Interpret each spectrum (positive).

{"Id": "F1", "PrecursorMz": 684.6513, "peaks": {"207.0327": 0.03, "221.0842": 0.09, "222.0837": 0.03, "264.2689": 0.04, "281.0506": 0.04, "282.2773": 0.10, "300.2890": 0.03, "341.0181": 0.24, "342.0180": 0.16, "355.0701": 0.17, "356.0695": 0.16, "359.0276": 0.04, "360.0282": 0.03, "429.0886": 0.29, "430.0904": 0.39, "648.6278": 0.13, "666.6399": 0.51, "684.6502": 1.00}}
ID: C42H86NO5+; most likely C42H85NO5 as [M+H]+. No structure assigned. Retention time: 8.0 min.

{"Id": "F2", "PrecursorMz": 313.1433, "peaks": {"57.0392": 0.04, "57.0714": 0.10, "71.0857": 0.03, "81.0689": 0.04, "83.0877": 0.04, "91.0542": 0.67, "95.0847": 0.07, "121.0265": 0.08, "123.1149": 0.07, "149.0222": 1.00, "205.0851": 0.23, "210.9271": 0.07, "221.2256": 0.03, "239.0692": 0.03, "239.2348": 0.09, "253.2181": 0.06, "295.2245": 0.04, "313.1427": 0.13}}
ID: Likely Benzyl butyl phthalate, CCCCOC(=O)c1ccccc1C(=O)OCc1ccccc1 or a close isomer (C19H20O4, [M+H]+). Class: Benzene and substituted derivatives. Retention time: 8.4 min.
Chance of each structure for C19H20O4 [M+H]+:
  Benzyl butyl phthalate, CCCCOC(=O)c1ccccc1C(=O)OCc1ccccc1 0.43
  something else 0.57

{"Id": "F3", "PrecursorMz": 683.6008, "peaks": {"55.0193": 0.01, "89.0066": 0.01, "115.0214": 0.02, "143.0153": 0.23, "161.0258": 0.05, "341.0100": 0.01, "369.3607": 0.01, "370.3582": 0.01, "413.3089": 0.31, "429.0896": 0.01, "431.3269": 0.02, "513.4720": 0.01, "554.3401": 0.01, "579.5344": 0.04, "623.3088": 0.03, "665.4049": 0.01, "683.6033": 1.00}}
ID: [M+H]+ of C42H82O4S; a weak lead is octadecyl 3-(3-octadecoxy-3-oxopropyl)sulfanylpropanoate, CCCCCCCCCCCCCCCCCCOC(=O)CCSCCC(=O)OCCCCCCCCCCCCCCCCCC or something close to it. This scan alone may not settle the call. Retention time: 10.0 min.
Chance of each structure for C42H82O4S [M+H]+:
  octadecyl 3-(3-octadecoxy-3-oxopropyl)sulfanylpropanoate, CCCCCCCCCCCCCCCCCCOC(=O)CCSCCC(=O)OCCCCCCCCCCCCCCCCCC 0.57
  something else 0.43

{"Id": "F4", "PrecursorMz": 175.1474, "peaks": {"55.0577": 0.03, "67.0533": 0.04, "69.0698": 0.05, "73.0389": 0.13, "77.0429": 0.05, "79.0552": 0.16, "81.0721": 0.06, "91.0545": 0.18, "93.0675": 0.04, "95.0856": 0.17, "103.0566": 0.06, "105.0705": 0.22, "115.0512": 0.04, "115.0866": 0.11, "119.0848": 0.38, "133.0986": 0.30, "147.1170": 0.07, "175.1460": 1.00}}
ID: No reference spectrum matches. No confident formula. Neutral losses: C4H8 to 119.0848. Fragments with one fitting formula: 147.1170 C11H15+, 105.0705 C8H9+, 95.0856 C7H11+, 91.0545 C7H7+, 79.0552 C6H7+, 69.0698 C5H9+. Retention time: 9.2 min.

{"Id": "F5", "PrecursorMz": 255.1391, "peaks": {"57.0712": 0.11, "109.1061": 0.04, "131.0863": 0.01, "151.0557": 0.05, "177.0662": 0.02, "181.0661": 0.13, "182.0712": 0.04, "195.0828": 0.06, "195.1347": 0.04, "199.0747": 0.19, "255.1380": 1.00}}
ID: Tentative composition C17H19O2+. Retention time: 8.1 min.
Chance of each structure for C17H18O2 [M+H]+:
  4-(4-tert-butylphenyl)benzoic acid, CC(C)(C)c1ccc(-c2ccc(C(=O)O)cc2)cc1 0.11
  something else 0.89

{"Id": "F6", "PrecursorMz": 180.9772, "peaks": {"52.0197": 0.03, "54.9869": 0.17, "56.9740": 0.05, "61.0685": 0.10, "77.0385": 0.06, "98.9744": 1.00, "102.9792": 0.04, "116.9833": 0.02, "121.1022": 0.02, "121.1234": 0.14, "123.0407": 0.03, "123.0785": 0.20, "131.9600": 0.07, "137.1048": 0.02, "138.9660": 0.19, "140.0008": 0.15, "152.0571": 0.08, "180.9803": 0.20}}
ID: Reads as inorganic or metal-containing ion. Retention time: 9.6 min.

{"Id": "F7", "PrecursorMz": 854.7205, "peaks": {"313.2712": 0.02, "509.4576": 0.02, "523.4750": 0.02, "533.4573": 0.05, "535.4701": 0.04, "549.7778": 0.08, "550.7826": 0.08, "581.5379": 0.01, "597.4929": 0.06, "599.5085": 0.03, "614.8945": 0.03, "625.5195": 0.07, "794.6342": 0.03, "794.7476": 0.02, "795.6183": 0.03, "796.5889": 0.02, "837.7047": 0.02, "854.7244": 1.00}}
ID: Tentative composition C54H96NO6+. Class: Glycerolipids. Retention time: 9.9 min.

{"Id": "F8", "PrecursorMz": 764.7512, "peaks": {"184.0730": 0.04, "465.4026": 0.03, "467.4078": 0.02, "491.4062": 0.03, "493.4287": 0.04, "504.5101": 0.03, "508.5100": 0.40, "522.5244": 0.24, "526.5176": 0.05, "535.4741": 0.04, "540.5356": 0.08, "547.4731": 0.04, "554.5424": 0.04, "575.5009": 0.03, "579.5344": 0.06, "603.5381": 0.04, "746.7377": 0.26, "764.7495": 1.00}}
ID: Tentative composition C49H98NO4+. Retention time: 9.5 min.

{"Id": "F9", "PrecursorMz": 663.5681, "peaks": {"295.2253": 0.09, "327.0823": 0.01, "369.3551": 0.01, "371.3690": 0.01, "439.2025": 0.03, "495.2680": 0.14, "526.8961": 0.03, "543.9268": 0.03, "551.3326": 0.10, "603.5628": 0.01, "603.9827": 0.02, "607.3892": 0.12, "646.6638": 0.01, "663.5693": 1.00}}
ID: Composition C45H75O3+; not identified further. This scan alone may not settle the call. Retention time: 9.8 min.

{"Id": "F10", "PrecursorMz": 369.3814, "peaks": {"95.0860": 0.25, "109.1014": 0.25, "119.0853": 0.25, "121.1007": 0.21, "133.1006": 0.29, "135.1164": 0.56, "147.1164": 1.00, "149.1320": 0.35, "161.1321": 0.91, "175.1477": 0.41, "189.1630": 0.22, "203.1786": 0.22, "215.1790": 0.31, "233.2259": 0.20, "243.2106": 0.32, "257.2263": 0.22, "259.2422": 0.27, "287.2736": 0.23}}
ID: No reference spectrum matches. Candidate ion formulas, none certain: C23H49N2O+ (69% of fragment height). Fragments with one fitting formula: 119.0853 C9H11+, 109.1014 C8H13+, 95.0860 C7H11+. Retention time: 9.2 min.

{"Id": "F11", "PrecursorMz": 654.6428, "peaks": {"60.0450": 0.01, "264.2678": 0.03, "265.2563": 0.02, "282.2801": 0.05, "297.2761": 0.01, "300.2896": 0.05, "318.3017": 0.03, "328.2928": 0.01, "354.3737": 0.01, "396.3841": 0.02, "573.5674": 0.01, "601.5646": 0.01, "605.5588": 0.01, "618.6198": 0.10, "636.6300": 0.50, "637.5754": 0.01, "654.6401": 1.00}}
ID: Tentatively the lipid Cer 41:0;O3 (C41H83NO4, [M+H]+). Retention time: 8.0 min.

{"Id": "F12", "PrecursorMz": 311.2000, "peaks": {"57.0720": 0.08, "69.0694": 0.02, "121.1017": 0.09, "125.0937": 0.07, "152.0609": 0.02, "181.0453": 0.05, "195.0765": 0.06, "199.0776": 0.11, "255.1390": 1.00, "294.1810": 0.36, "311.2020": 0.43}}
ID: Tentative composition C21H27O2+. Retention time: 8.1 min.
Chance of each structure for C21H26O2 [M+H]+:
  CC(C)(C)c1cc(C=C2C=CC=CC2=O)cc(C(C)(C)C)c1O 0.06
  (3,5-ditert-butyl-4-hydroxyphenyl)-phenylmethanone, CC(C)(C)c1cc(C(=O)c2ccccc2)cc(C(C)(C)C)c1O 0.05
  CC(C)Cc1cc(C=C2C=CC(=O)C=C2)cc(CC(C)C)c1O 0.05
  something else 0.84

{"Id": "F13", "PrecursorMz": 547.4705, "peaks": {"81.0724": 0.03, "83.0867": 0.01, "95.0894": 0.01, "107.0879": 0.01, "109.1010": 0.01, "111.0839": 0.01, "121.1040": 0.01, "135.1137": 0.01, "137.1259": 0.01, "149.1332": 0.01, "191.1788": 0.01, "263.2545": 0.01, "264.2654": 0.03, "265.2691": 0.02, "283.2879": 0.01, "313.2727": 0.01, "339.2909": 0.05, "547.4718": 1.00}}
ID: Tentative composition C35H63O4+. This scan alone may not settle the call. Retention time: 10.0 min.

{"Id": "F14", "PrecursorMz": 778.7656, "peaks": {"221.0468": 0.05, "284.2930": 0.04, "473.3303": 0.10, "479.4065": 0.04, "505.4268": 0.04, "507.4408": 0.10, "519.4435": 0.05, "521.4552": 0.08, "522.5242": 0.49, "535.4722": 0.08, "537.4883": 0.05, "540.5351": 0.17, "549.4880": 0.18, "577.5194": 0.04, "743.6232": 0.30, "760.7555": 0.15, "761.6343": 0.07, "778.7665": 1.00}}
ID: Tentative composition C50H100NO4+. Retention time: 9.8 min.

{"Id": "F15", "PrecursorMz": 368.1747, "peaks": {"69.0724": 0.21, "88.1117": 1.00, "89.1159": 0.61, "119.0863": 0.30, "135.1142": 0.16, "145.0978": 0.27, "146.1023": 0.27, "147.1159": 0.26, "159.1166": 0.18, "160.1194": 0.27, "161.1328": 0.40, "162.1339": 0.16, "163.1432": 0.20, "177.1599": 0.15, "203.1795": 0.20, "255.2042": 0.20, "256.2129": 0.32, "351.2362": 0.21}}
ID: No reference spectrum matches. No confident formula. Fragments with one fitting formula: 163.1432 C7H19N2O2+, 161.1328 C12H17+, 159.1166 C12H15+, 119.0863 C9H11+, 88.1117 C5H14N+. Retention time: 10.3 min.

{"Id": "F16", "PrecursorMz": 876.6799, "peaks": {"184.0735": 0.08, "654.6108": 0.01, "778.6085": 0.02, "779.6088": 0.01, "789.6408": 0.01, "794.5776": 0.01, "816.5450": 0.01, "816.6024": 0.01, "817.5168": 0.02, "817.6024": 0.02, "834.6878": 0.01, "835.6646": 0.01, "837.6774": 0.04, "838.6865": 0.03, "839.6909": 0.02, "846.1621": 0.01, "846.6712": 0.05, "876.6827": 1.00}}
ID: Tentative composition C52H95NO7P+. This ion alone may not settle the call. Retention time: 8.5 min.

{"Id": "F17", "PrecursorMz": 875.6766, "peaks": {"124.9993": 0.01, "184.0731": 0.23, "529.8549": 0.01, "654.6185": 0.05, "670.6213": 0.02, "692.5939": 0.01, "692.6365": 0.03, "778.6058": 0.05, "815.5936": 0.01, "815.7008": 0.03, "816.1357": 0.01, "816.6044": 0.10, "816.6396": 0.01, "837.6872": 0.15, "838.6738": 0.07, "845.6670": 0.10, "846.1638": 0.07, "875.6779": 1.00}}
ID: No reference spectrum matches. No confident formula. Neutral losses: CH2O to 845.6670, C3H9N to 816.6044. Retention time: 8.5 min.

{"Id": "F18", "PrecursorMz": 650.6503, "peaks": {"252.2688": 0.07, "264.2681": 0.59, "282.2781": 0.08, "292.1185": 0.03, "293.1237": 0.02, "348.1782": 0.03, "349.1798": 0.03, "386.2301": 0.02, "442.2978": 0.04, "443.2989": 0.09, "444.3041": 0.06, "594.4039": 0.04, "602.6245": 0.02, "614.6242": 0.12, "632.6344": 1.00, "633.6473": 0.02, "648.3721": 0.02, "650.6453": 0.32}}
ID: Tentatively the lipid Cer 42:1;O2 (C42H83NO3, [M+H]+). Retention time: 8.9 min.

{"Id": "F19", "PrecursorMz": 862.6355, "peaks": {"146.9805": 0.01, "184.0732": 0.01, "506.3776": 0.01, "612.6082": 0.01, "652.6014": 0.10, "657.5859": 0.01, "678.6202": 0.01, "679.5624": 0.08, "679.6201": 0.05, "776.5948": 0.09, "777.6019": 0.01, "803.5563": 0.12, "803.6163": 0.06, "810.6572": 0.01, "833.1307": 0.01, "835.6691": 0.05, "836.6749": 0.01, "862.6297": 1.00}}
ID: C50H89NO8P+; most likely C50H88NO8P as [M+H]+. No structure assigned. Retention time: 8.0 min.

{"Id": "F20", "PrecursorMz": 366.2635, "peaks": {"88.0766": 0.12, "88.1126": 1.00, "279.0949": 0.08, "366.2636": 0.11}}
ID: Tentative composition C21H36NO4+. This scan alone may not settle the call. Retention time: 8.2 min.

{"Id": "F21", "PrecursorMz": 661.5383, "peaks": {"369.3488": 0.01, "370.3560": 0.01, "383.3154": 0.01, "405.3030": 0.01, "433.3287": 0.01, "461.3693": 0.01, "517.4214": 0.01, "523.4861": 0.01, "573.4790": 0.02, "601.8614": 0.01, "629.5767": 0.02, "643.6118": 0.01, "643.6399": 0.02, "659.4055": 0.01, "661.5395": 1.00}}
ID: Tentative composition C39H74NaO6+. This scan alone may not settle the call. Retention time: 8.8 min.

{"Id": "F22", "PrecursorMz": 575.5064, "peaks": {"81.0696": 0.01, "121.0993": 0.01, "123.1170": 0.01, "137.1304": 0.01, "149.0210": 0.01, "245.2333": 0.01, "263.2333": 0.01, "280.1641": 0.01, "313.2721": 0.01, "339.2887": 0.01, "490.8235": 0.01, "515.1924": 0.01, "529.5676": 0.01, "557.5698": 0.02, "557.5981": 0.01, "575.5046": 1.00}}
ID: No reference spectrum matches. No confident formula. Fragments with one fitting formula: 123.1170 C9H15+, 81.0696 C6H9+. Retention time: 9.6 min.

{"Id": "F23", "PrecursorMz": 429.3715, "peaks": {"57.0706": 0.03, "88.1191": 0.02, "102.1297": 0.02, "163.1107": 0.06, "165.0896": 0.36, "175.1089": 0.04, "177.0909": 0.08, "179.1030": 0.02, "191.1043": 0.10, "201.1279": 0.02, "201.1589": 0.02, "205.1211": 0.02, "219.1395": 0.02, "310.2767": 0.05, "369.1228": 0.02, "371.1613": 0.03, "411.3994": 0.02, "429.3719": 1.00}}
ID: Composition C29H49O2+; not identified further. This scan alone may not settle the call. Retention time: 9.7 min.

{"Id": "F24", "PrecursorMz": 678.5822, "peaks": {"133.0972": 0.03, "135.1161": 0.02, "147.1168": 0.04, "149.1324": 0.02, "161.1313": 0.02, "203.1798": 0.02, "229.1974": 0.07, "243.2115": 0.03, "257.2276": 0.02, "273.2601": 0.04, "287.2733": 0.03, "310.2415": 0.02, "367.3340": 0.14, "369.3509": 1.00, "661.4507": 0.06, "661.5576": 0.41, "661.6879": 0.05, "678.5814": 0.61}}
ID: Tentatively the lipid CE 18:4;O (C45H72O3, [M+NH4]+). Retention time: 10.3 min.

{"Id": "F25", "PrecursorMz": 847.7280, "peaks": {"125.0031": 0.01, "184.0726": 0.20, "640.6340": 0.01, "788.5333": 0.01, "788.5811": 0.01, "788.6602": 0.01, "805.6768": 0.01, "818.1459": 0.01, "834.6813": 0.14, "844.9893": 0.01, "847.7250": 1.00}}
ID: Probably PC O-40:1, C48H96NO7P, as [M+NH4]+. Retention time: 8.4 min.

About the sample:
Study design: Pregnant sheep were exposed to three doses of bisphenol A (BPA) during gestation, and plasma lipid profiles were compared with untreated controls. The aim is to test whether gestational BPA exposure alters circulating free fatty acids and causes dyslipidemia.
Run type: pooled QC
Project: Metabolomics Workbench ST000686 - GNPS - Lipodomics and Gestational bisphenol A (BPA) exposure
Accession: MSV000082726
